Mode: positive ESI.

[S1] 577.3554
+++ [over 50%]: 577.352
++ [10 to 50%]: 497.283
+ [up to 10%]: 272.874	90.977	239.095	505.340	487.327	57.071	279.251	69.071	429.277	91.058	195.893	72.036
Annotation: By mass alone: 69.071 C5H9+, 57.071 C4H9+. No formula scored well. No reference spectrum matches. It comes off at 3577 s.

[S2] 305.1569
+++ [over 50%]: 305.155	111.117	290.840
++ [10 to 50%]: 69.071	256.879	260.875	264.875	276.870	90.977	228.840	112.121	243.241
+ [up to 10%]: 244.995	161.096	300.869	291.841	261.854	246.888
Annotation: By mass alone: 111.117 C8H15+, 69.071 C5H9+. No formula scored well. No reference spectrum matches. It comes off at 3588 s.

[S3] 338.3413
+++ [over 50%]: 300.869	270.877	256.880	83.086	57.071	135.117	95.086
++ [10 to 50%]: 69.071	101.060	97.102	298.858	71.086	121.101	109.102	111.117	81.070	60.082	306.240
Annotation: The ion is C22H44NO+. May be an in-source fragment. (p = 0.99). It comes off at 3592 s.
Assigned peaks: 135.117 C10H15+ | 121.101 C9H13+ | 111.117 C8H15+ | 109.102 C8H13+ | 97.102 C7H13+ | 95.086 C7H11+ | 83.086 C6H11+ | 81.070 C6H9+ | 71.086 C5H11+ | 69.071 C5H9+ | 60.082 C3H10N+ | 57.071 C4H9+

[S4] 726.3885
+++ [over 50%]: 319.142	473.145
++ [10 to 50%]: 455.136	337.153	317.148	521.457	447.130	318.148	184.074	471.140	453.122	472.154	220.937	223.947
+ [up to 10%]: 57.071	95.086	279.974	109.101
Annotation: By mass alone: 109.101 C8H13+, 95.086 C7H11+, 57.071 C4H9+. No formula scored well. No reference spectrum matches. It comes off at 3596 s.

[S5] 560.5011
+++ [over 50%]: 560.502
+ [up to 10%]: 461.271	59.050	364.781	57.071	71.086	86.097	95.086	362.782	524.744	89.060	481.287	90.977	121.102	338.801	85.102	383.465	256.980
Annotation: Best ion formula, uncertain: C34H67NNaO3+. It comes off at 3597 s.

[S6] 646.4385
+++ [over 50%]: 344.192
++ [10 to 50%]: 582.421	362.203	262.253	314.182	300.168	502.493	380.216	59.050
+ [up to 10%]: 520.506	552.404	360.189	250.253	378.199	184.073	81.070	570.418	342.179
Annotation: By mass alone: 81.070 C6H9+, 59.050 C3H7O+. No formula scored well. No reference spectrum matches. It comes off at 3600 s.

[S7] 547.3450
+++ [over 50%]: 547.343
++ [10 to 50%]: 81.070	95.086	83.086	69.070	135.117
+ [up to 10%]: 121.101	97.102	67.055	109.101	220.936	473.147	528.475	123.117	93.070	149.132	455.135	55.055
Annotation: By mass alone: 149.132 C11H17+, 135.117 C10H15+, 123.117 C9H15+, 121.101 C9H13+, 109.101 C8H13+, 97.102 C7H13+, 95.086 C7H11+, 93.070 C7H9+, 83.086 C6H11+, 81.070 C6H9+, 69.070 C5H9+, 67.055 C5H7+, 55.055 C4H7+. Candidate ion formulas, none certain: C32H51O5S+, score 0.25; C26H52NaO10+, score 0.10. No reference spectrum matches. It comes off at 3605 s.

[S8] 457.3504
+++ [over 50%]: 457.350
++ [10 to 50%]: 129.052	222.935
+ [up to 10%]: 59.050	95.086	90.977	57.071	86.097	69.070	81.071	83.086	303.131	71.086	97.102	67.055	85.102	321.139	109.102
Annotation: By mass alone: 109.102 C8H13+, 97.102 C7H13+, 95.086 C7H11+, 86.097 C5H12N+, 85.102 C6H13+, 83.086 C6H11+, 81.071 C6H9+, 71.086 C5H11+, 69.070 C5H9+, 67.055 C5H7+, 59.050 C3H7O+, 57.071 C4H9+. Possible markers: 86.097 (leucine or isoleucine immonium). No formula scored well. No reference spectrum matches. It comes off at 3606 s.

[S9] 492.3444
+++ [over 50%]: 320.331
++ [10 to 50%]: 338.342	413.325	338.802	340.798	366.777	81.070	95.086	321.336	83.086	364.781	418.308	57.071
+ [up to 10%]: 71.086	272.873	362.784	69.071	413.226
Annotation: Probably LPE O-20:2, C25H50NO6P, as [M+H]+. (p = 0.82). It comes off at 3608 s.
Assigned peaks: 418.308 C22H45NO4P+ (loss of C3H6O2) | 338.342 C22H44NO+ | 320.331 C22H42N+ | 95.086 C7H11+ | 83.086 C6H11+ | 81.070 C6H9+ | 71.086 C5H11+ | 69.071 C5H9+ | 57.071 C4H9+

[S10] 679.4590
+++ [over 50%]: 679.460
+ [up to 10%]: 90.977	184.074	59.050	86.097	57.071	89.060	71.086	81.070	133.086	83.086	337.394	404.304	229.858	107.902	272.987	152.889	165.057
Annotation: By mass alone: 89.060 C4H9O2+, 86.097 C5H12N+, 83.086 C6H11+, 81.070 C6H9+, 71.086 C5H11+, 57.071 C4H9+. Possible markers: 89.060 (polyethylene glycol unit). No formula scored well. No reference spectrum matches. It comes off at 3610 s.

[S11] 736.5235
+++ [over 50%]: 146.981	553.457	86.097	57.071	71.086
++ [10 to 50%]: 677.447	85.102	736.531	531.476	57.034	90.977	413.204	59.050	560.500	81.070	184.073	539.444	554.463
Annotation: C40H76NNaO7P+; most likely C40H76NO7P as [M+Na]+. No structure assigned. Likely class: Glycerophospholipids. (p = 0.92). It comes off at 3613 s.
Assigned peaks: 736.531 precursor | 146.981 C2H5NaO4P+ | 86.097 C5H12N+ | 85.102 C6H13+ | 81.070 C6H9+ | 71.086 C5H11+ | 59.050 C3H7O+ | 57.071 C4H9+ | 57.034 C3H5O+

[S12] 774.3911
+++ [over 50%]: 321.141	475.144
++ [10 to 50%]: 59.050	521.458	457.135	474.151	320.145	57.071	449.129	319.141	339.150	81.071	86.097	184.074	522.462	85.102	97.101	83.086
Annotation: By mass alone: 97.101 C7H13+, 86.097 C5H12N+, 85.102 C6H13+, 83.086 C6H11+, 81.071 C6H9+, 59.050 C3H7O+, 57.071 C4H9+. No formula scored well. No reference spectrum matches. It comes off at 3615 s.

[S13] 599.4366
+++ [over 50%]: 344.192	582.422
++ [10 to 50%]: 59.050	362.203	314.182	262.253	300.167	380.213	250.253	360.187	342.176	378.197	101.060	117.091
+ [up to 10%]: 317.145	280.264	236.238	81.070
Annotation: Best ion formula, uncertain: C30H63O11+. This scan alone may not settle the call. Some main peaks are unassigned, so the spectrum may be mixed. It comes off at 3616 s.

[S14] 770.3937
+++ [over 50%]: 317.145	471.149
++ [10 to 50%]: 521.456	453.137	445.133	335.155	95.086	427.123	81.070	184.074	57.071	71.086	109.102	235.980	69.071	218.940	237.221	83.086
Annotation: By mass alone: 109.102 C8H13+, 95.086 C7H11+, 83.086 C6H11+, 81.070 C6H9+, 71.086 C5H11+, 69.071 C5H9+, 57.071 C4H9+. No formula scored well. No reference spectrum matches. It comes off at 3618 s.

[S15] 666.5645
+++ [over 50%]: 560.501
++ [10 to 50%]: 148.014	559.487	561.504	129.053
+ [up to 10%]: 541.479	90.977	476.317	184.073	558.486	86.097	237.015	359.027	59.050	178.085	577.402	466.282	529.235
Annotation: Best ion formula, uncertain: C44H76NOS+. (p = 0.64). It comes off at 3622 s.
Assigned peaks: 560.501 C37H68OS+• | 559.487 C40H63O+

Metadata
Source: Bathymodiolus azoricus
Instrument: Q Exactive
Preparation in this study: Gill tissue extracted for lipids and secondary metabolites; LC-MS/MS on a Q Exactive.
This injection: material: gill tissue
Title: Bathymodiolus comp
